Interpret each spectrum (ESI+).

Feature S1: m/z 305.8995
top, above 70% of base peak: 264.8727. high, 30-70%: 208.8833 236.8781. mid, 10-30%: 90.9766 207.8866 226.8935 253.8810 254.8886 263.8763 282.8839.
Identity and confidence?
Likely inorganic or metal-containing ion. (p = 0.80). Elutes at 0.2 min.

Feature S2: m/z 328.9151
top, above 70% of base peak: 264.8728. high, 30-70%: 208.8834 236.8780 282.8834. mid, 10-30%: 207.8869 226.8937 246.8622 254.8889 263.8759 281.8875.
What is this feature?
Likely inorganic or metal-containing ion. (p = 0.80). Elutes at 0.2 min.

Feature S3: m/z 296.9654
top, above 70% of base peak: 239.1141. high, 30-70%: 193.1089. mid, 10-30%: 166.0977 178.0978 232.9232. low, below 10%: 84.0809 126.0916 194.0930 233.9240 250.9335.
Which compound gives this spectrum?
Likely inorganic or metal-containing ion. This scan alone may not settle the call. (p = 0.78). Elutes at 0.2 min.

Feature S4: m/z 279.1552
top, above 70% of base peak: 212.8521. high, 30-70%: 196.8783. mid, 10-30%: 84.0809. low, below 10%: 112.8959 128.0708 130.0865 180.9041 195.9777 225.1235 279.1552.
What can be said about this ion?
The ion is C11H23N2O6+. This scan alone may not settle the call. Much of the strong signal is not assigned to this ion. Elutes at 0.2 min.

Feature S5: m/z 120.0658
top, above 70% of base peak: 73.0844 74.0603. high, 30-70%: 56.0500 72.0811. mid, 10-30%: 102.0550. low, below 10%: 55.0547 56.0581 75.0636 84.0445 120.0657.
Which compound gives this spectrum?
[M+H]+ of C4H9NO3; best candidate, uncertain: threonine, CC(O)C(N)C(=O)O. (p = 0.65). Elutes at 0.2 min.
Peak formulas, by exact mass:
56.0500 C3H6N+ loss of CH2O2 + H2O
74.0603 C3H8NO+ loss of CH2O2
84.0445 C4H6NO+ loss of 2 H2O
102.0550 C4H8NO2+ loss of H2O
120.0657 C4H10NO3+ precursor
Candidates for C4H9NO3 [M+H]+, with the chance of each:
threonine, CC(O)C(N)C(=O)O: 0.65
other: 0.35

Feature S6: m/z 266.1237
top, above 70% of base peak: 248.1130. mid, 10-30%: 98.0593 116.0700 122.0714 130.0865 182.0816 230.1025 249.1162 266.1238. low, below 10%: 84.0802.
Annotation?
[M+H]+ of C10H19NO7; a weak lead is 1-[(3-carboxypropyl)amino]-1-deoxy-fructofuranose, O=C(O)CCCNCC1(O)OC(CO)C(O)C1O or something close to it. Class: Carboxylic acids and derivatives. (p = 0.51). Elutes at 0.3 min.
Peak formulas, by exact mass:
84.0802 C5H10N+
98.0593 C5H8NO+
116.0700 C5H10NO2+
130.0865 C6H12NO2+
182.0816 C9H12NO3+ loss of CH8O4
230.1025 C10H16NO5+ loss of 2 H2O
248.1130 C10H18NO6+ loss of H2O
266.1238 C10H20NO7+ precursor
Candidates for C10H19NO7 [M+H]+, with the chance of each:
1-[(3-carboxypropyl)amino]-1-deoxy-fructofuranose, O=C(O)CCCNCC1(O)OC(CO)C(O)C1O: 0.37
O=C(O)CCCNCC1(O)OCC(O)C(O)C1O: 0.03
other: 0.60

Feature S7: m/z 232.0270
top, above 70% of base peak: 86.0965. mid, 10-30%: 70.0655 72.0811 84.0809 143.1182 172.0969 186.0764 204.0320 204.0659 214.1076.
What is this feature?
Losses from the precursor: CO to 204.0320. Fragments with one fitting formula: 70.0655 C4H8N+. No confident formula. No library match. Elutes at 0.4 min.

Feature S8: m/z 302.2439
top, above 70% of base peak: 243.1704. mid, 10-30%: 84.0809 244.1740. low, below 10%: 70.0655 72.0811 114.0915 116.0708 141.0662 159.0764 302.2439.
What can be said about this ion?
Losses from the precursor: C3H9N to 243.1704. Fragments with one fitting formula: 116.0708 C5H10NO2+, 114.0915 C6H12NO+, 84.0809 C5H10N+, 70.0655 C4H8N+. Ranked ion formulas (unconfirmed): C15H32N3O3+, score 0.43. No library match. Elutes at 0.4 min.

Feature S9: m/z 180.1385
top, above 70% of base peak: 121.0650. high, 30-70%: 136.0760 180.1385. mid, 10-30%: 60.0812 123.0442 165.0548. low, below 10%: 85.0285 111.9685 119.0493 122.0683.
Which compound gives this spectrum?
Likely Candicine, C[N+](C)(C)CCc1ccc(O)cc1 (C11H18NO, [M]+). Class: Benzene and substituted derivatives. (p = 0.78). Elutes at 0.4 min.
Peak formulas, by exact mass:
60.0812 C3H10N+ protonated trimethylamine
121.0650 C8H9O+ (*CCc1ccc(O)cc1)
136.0760 C8H10NO+ loss of C3H8
180.1385 C11H18NO+ precursor
Candidates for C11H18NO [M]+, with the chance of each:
Candicine, C[N+](C)(C)CCc1ccc(O)cc1: 0.78
other: 0.22

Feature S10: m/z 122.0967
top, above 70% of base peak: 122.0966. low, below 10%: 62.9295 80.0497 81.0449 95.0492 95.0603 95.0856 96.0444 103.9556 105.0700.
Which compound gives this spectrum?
Ion C8H12N+, likely [M+H]+ of C8H11N; structure open. Elutes at 0.5 min.

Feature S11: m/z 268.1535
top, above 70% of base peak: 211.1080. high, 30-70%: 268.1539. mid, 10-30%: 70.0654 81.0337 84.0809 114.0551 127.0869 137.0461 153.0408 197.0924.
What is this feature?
Best ion formula, uncertain: C14H22NO4+. This ion alone may not settle the call. Elutes at 0.5 min.

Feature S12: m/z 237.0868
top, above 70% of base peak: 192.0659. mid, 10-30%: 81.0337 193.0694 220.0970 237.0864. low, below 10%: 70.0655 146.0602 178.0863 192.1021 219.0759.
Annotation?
Ion C11H13N2O4+, likely [M+H]+ of C11H12N2O4; structure open. (p = 0.84). Elutes at 0.5 min.
Peak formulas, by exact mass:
70.0655 C4H8N+
81.0337 C5H5O+
146.0602 C9H8NO+ loss of C2H5NO3
178.0863 C10H12NO2+ loss of CHNO2
192.0659 C10H10NO3+ loss of CH3NO
219.0759 C11H11N2O3+ loss of H2O
237.0864 C11H13N2O4+ precursor

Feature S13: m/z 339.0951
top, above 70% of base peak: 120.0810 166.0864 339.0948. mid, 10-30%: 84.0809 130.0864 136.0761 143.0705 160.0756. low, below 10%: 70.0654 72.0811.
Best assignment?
Fragments with one fitting formula: 143.0705 C7H11O3+, 136.0761 C8H10NO+, 130.0864 C6H12NO2+, 120.0810 C8H10N+, 84.0809 C5H10N+, 72.0811 C4H10N+, 70.0654 C4H8N+. Ranked ion formulas (unconfirmed): C11H20N2O8P+, score 0.10. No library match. Elutes at 0.5 min.

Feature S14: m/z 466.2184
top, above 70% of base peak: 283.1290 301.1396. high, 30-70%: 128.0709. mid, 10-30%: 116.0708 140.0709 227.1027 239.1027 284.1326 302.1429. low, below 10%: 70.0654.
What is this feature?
Fragments with one fitting formula: 140.0709 C7H10NO2+, 128.0709 C6H10NO2+, 116.0708 C5H10NO2+, 70.0654 C4H8N+. Ranked ion formulas (unconfirmed): C22H32N3O8+, score 0.39. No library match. Elutes at 0.5 min.

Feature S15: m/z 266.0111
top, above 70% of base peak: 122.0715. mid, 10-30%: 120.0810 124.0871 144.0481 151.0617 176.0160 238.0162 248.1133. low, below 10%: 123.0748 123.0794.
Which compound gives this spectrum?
Losses from the precursor: CO to 238.0162. No confident formula. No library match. Elutes at 0.6 min.

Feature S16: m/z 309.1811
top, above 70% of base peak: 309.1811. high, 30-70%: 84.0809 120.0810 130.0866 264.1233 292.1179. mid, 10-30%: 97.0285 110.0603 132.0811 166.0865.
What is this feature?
Best ion formula, uncertain: C16H25N2O4+. This scan alone may not settle the call. (p = 0.79). Elutes at 0.6 min.
Peak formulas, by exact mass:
84.0809 C5H10N+
97.0285 C5H5O2+
110.0603 C6H8NO+
120.0810 C8H10N+
130.0866 C6H12NO2+
132.0811 C9H10N+
166.0865 C9H12NO2+
264.1233 C14H18NO4+ loss of C2H7N
309.1811 C16H25N2O4+ precursor

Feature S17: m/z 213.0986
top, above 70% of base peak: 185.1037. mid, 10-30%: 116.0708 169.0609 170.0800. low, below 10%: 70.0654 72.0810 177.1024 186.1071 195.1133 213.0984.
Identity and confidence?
[M+H]+ of C8H12N4O3; best candidate, uncertain: CN(C=O)c1c(N)n(C)c(=O)n(C)c1=O. Class: Diazines. (p = 0.61). Elutes at 0.7 min.
Peak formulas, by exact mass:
70.0654 C4H8N+
72.0810 C4H10N+
116.0708 C5H10NO2+ loss of C3H3N3O
169.0609 C7H9N2O3+ loss of CH4N2
170.0800 C6H10N4O2+•
185.1037 C7H13N4O2+ loss of CO
213.0984 C8H13N4O3+ precursor
Candidates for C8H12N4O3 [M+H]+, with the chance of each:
CN(C=O)c1c(N)n(C)c(=O)n(C)c1=O: 0.61
other: 0.39

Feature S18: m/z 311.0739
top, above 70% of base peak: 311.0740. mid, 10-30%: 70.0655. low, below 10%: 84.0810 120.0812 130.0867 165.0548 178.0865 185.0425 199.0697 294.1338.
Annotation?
Fragments with one fitting formula: 130.0867 C6H12NO2+, 120.0812 C8H10N+, 84.0810 C5H10N+, 70.0655 C4H8N+. No confident formula. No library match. Elutes at 0.7 min.

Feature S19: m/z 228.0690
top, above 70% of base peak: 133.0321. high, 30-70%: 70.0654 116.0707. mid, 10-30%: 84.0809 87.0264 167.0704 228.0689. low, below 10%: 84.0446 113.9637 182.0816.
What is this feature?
Best ion formula, uncertain: C10H14NO3S+. (p = 0.58). Elutes at 0.7 min.
Peak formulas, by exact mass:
70.0654 C4H8N+
84.0446 C4H6NO+
84.0809 C5H10N+
87.0264 C4H7S+
113.9637 C3NO2S+
116.0707 C5H10NO2+
133.0321 C5H9O2S+ loss of C5H5NO
167.0704 C9H11O3+ loss of CH3NS
182.0816 C9H12NO3+ loss of CH2S
228.0689 C10H14NO3S+ precursor

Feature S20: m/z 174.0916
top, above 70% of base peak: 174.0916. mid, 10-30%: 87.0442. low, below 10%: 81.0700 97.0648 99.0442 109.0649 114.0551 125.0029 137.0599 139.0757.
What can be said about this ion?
The ion is C11H12NO+. This scan alone may not settle the call. Elutes at 0.8 min.

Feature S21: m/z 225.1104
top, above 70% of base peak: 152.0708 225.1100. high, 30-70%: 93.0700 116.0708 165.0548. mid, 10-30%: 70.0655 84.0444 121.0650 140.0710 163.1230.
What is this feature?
Fragments with one fitting formula: 152.0708 C8H10NO2+, 121.0650 C8H9O+, 116.0708 C5H10NO2+, 93.0700 C7H9+, 70.0655 C4H8N+. No confident formula. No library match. Elutes at 0.8 min.

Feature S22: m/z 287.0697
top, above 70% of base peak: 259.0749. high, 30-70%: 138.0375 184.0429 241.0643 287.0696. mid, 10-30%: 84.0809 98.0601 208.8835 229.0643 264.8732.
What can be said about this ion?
Ion C11H15N2O5S+, likely [M+H]+ of C11H14N2O5S; structure open. (p = 0.73). Elutes at 0.8 min.
Peak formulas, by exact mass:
84.0809 C5H10N+
98.0601 C5H8NO+
138.0375 C7H8NS+
184.0429 C8H10NO2S+
229.0643 C9H13N2O3S+ loss of C2H2O2
241.0643 C10H13N2O3S+ loss of CH2O2
259.0749 C10H15N2O4S+ loss of CO
287.0696 C11H15N2O5S+ precursor

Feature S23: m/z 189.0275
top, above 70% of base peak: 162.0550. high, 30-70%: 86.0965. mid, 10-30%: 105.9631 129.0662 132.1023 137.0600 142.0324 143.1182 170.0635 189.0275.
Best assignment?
The ion is C7H6N2NaO3+. This ion alone may not settle the call. Much of the strong signal is not assigned to this ion. Elutes at 0.8 min.

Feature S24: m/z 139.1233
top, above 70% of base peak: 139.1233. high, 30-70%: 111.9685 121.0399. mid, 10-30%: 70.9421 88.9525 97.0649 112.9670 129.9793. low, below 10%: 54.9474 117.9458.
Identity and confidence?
Best ion formula, uncertain: C8H15N2+. This spectrum alone may not be enough to confirm it. Much of the strong signal is not assigned to this ion. Elutes at 0.9 min.

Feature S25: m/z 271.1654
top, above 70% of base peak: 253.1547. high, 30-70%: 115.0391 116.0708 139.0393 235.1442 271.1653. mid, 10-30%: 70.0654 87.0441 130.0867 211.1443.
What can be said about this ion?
Ion C13H23N2O4+, likely [M+H]+ of C13H22N2O4; structure open. (p = 0.83). Elutes at 0.9 min.
Peak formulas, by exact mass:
70.0654 C4H8N+
87.0441 C4H7O2+
115.0391 C5H7O3+
116.0708 C5H10NO2+
130.0867 C6H12NO2+
139.0393 C7H7O3+
211.1443 C11H19N2O2+ loss of C2H4O2
235.1442 C13H19N2O2+ loss of 2 H2O
253.1547 C13H21N2O3+ loss of H2O
271.1653 C13H23N2O4+ precursor

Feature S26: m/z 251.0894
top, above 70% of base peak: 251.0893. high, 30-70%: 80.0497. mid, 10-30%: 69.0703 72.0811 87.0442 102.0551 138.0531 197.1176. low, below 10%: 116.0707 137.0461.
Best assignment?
Fragments with one fitting formula: 137.0461 C5H5N4O+, 116.0707 C5H10NO2+, 102.0551 C4H8NO2+, 87.0442 C4H7O2+, 80.0497 C5H6N+, 72.0811 C4H10N+, 69.0703 C5H9+. No confident formula. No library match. Elutes at 0.9 min.

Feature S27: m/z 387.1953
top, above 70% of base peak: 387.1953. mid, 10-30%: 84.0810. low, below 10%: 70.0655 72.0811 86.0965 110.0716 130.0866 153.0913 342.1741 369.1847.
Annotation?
Losses from the precursor: H2O to 369.1847, CH3NO to 342.1741. Ranked ion formulas (unconfirmed): C18H31N2O5S+, score 0.61. If right, neutral C18H30N2O5S, [M+H]+. Assuming C18H31N2O5S+: fragment formulas: 369.1847 C18H29N2O4S+, 342.1741 C17H28NO4S+, 153.0913 C9H13O2+, 130.0866 C6H12NO2+, 86.0965 C5H12N+, 84.0810 C5H10N+, 72.0811 C4H10N+, 70.0655 C4H8N+. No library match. Elutes at 0.9 min.

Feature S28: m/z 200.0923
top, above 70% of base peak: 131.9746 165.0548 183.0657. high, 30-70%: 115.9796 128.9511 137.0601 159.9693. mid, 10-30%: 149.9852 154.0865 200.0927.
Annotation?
Best ion formula, uncertain: C9H14NO4+. (p = 0.85). Elutes at 0.9 min.
Peak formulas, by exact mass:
137.0601 C8H9O2+ loss of CH5NO2
154.0865 C8H12NO2+ loss of CH2O2
165.0548 C9H9O3+ loss of H2O + NH3
183.0657 C9H11O4+ loss of NH3
200.0927 C9H14NO4+ precursor

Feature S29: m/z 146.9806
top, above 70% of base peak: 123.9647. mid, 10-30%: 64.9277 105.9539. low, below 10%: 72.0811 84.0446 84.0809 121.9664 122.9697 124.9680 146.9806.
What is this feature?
Likely inorganic or metal-containing ion. This scan alone may not settle the call. (p = 0.78). Elutes at 1.0 min.

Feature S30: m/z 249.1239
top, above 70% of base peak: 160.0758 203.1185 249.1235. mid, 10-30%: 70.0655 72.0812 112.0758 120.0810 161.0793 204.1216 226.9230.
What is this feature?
[M+H]+ of C13H16N2O3; best candidate, uncertain: CC(NCCc1c[nH]c2ccc(O)cc12)C(=O)O. (p = 0.58). Elutes at 1.0 min.
Peak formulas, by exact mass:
70.0655 C4H8N+
72.0812 C4H10N+
112.0758 C6H10NO+
120.0810 C8H10N+
160.0758 C10H10NO+ loss of C3H7NO2
203.1185 C12H15N2O+ loss of CH2O2
249.1235 C13H17N2O3+ precursor
Candidates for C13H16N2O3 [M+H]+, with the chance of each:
CC(NCCc1c[nH]c2ccc(O)cc12)C(=O)O: 0.58
CC(O)C(=O)NCCc1c[nH]c2ccc(O)cc12 (in silico): 0.05
other: 0.37

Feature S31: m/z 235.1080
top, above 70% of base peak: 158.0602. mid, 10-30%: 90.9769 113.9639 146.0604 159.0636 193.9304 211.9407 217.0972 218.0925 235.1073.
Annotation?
Ion C12H15N2O3+, likely [M+H]+ of C12H14N2O3; structure open. This scan alone may not settle the call. (p = 0.80). Elutes at 1.1 min.
Peak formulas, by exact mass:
146.0604 C9H8NO+ loss of C3H7NO2
158.0602 C10H8NO+ loss of C2H7NO2
217.0972 C12H13N2O2+ loss of H2O
235.1073 C12H15N2O3+ precursor

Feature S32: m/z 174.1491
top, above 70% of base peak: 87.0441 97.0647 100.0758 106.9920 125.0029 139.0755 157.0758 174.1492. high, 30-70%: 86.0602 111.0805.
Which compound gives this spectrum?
The ion is C9H20NO2+. Elutes at 1.1 min.

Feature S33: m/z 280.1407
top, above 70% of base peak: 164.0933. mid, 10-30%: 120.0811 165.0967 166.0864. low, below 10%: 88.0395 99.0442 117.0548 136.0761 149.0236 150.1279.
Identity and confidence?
[M+H]+ of C12H17N5O3; probably N6-Ethyl-deoxyadenosine, CCNc1ncnc2c1ncn2C1CC(O)C(CO)O1 or a near isomer. This scan alone may not settle the call. (p = 0.71). Elutes at 1.2 min.
Peak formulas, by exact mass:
88.0395 C3H6NO2+
99.0442 C5H7O2+
117.0548 C5H9O3+
120.0811 C8H10N+
136.0761 C8H10NO+
149.0236 C8H5O3+
150.1279 C10H16N+
164.0933 C7H10N5+
166.0864 C9H12NO2+
Candidates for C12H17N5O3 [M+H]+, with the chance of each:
N6-Ethyl-deoxyadenosine, CCNc1ncnc2c1ncn2C1CC(O)C(CO)O1: 0.47
other: 0.53

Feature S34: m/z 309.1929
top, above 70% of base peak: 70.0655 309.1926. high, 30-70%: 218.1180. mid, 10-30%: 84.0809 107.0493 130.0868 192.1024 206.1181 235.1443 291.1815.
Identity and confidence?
Losses from the precursor: H2O to 291.1815. Ranked ion formulas (unconfirmed): C15H25N4O3+, score 0.72. If right, neutral C15H24N4O3, [M+H]+. Assuming C15H25N4O3+: fragments: 291.1815 C15H23N4O2+, 235.1443 C13H19N2O2+, 218.1180 C13H16NO2+, 206.1181 C12H16NO2+, 192.1024 C11H14NO2+, 130.0868 C6H12NO2+, 107.0493 C7H7O+, 84.0809 C5H10N+, 70.0655 C4H8N+. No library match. Elutes at 1.2 min.

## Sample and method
Organism: Homo sapiens
Instrument: Q Exactive
Study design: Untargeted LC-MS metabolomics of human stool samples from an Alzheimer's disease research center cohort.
This injection: material: stool
Dataset: U19 Stanford ADRC Samples
